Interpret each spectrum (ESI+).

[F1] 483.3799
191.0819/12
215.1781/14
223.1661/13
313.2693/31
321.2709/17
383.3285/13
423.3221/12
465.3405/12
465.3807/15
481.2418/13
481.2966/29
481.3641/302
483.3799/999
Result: Tentative composition C30H52NaO3+. This scan alone may not settle the call. It comes off at 9.8 min.

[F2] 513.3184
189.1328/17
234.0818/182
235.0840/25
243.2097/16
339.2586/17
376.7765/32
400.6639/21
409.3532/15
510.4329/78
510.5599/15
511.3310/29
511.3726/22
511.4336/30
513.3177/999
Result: Tentative composition C29H46NaO6+. This scan alone may not settle the call. It comes off at 9.8 min.

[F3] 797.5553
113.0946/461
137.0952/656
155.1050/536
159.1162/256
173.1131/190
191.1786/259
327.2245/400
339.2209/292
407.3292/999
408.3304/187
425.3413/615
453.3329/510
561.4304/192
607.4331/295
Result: By mass alone: 159.1162 C12H15+. It comes off at 9.9 min.

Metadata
Organism or sample type: Mus musculus
Instrument: maXis
Health: FVB, NASH driven HCC
Time: 5 months
Material: feces
Method: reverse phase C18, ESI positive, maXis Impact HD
Strain: C57Bl/6
Treatment: high-fat diet
Antibiotics: none
Extract: ethanol-water (9:1)
Title: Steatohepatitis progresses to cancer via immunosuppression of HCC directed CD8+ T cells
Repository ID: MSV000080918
